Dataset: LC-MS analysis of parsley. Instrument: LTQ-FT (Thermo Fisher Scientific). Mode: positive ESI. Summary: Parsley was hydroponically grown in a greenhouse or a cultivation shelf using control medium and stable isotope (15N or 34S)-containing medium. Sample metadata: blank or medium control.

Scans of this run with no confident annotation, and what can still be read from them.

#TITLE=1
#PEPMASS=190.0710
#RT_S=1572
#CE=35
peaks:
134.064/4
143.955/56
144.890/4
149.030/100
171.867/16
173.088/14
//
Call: Best ion formula, uncertain: C7H12NO5+. Much of the strong signal is not assigned to this ion. The spectrum may be mixed.

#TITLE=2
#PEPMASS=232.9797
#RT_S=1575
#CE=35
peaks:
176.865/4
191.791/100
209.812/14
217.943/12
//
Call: Likely inorganic or metal-containing ion. Confidence 0.80.

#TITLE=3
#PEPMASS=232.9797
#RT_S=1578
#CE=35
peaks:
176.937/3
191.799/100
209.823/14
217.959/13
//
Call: Likely inorganic or metal-containing ion. A better scan would help confirm this. Confidence 0.78.

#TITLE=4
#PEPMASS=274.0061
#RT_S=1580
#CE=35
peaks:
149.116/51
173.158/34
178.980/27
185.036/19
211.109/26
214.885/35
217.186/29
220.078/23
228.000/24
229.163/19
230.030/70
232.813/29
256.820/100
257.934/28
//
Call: Precursor loses CH2O2 to 228.000. No confident formula. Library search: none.

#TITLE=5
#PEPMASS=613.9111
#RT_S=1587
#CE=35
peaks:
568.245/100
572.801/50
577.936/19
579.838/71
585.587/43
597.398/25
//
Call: Likely inorganic or metal-containing ion. Confidence 0.65. The spectrum may be mixed.

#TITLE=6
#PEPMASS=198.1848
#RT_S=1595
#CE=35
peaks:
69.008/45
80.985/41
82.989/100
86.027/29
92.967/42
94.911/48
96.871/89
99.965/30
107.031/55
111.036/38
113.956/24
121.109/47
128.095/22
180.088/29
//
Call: Best ion formula, uncertain: C12H24NO+. A better scan would help confirm this. Much of the strong signal is not assigned to this ion.

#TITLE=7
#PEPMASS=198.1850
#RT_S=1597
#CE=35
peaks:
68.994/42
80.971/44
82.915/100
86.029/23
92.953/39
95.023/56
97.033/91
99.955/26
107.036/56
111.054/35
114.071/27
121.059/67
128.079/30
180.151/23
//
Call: Best ion formula, uncertain: C12H24NO+. Much of the strong signal is not assigned to this ion. The spectrum may be mixed.

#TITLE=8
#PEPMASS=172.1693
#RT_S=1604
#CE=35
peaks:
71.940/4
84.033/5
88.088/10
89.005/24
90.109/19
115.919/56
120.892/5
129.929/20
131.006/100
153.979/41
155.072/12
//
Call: Best ion formula, uncertain: C10H22NO+. Much of the strong signal is not assigned to this ion.

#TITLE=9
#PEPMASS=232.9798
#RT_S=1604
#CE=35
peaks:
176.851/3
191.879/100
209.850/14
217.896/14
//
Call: Likely inorganic or metal-containing ion. Confidence 0.65.

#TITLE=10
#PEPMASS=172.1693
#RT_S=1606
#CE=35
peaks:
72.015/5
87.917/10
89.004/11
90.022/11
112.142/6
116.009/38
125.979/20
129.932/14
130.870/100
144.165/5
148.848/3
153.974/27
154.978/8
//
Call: Best ion formula, uncertain: C10H22NO+. Much of the strong signal is not assigned to this ion. The spectrum may be mixed.

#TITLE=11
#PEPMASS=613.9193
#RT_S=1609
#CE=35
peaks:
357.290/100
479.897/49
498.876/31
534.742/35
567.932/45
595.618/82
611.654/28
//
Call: Likely inorganic or metal-containing ion. Confidence 0.65. The spectrum may be mixed.

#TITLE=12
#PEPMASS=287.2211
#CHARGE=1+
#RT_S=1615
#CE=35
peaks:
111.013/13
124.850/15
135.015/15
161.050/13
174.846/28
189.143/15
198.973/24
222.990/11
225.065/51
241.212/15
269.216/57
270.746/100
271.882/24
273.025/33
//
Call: Best ion formula, uncertain: C16H31O4+. Much of the strong signal is not assigned to this ion.

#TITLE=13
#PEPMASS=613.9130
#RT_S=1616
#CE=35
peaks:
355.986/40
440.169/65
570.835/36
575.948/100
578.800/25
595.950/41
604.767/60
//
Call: Likely inorganic or metal-containing ion. Confidence 0.65.

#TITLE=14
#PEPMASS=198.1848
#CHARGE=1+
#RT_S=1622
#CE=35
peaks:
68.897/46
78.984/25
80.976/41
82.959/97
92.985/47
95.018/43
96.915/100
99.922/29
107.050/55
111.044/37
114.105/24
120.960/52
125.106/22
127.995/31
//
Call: No confident formula. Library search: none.

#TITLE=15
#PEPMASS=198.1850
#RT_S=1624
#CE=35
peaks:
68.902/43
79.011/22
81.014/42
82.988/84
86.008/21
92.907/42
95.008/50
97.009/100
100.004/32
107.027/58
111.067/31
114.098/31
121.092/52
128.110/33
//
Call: Best ion formula, uncertain: C12H24NO+. Much of the strong signal is not assigned to this ion. The spectrum may be mixed.

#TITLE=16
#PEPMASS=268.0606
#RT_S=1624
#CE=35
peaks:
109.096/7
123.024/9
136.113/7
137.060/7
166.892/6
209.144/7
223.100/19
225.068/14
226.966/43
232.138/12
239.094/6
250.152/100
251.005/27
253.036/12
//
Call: No confident formula. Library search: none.

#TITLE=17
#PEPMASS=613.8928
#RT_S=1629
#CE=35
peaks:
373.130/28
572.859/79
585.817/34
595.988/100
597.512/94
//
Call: Likely inorganic or metal-containing ion. Confidence 0.65.

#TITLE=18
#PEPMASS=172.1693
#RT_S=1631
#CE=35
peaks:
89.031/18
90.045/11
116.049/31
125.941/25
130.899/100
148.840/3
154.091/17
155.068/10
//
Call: Best ion formula, uncertain: C10H22NO+. A better scan would help confirm this. Much of the strong signal is not assigned to this ion.

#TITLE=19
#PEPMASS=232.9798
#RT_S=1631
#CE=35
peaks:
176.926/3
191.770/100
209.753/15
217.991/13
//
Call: Likely inorganic or metal-containing ion. Confidence 0.65.

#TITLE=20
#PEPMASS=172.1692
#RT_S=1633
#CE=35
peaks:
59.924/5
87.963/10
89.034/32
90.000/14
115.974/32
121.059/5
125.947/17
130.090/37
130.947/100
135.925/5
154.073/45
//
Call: Best ion formula, uncertain: C10H22NO+. Much of the strong signal is not assigned to this ion.

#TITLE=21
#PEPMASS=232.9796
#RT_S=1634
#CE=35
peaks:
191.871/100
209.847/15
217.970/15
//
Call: Likely inorganic or metal-containing ion. Confidence 0.80. The spectrum may be mixed.

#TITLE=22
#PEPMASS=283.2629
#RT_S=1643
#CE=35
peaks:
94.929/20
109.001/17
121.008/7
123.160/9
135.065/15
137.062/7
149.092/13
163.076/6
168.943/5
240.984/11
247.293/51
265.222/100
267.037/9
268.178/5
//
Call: Best ion formula, uncertain: C18H35O2+. Much of the strong signal is not assigned to this ion.

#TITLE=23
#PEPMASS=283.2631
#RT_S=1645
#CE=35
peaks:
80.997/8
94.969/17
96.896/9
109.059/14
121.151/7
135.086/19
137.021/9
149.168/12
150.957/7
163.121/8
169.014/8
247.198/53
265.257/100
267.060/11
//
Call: Ion C18H35O2+, likely [M+H]+ of C18H34O2; structure open. Much of the strong signal is not assigned to this ion.

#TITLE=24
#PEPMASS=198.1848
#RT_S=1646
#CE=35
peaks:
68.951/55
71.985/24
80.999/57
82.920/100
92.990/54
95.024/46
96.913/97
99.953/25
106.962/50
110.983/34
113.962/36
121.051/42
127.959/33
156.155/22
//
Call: Best ion formula, uncertain: C12H24NO+. Much of the strong signal is not assigned to this ion. The spectrum may be mixed.

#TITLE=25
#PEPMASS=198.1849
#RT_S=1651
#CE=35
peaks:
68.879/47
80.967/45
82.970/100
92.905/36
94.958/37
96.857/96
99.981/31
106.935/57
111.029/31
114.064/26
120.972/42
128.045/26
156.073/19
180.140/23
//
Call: No confident formula. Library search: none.

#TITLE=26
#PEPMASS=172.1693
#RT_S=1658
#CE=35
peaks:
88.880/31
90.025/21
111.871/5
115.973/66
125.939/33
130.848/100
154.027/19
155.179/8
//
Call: Best ion formula, uncertain: C10H22NO+. Much of the strong signal is not assigned to this ion. The spectrum may be mixed.

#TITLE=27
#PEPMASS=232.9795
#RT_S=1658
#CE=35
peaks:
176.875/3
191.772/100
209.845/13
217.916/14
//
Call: Likely inorganic or metal-containing ion. Confidence 0.65.

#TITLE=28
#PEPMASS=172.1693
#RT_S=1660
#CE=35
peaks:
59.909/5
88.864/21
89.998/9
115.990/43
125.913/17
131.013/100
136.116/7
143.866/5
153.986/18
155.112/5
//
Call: Best ion formula, uncertain: C10H22NO+. Much of the strong signal is not assigned to this ion. The spectrum may be mixed.

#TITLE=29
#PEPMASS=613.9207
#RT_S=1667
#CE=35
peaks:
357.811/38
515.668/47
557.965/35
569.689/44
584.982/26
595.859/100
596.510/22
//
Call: Likely inorganic or metal-containing ion. Confidence 0.65.
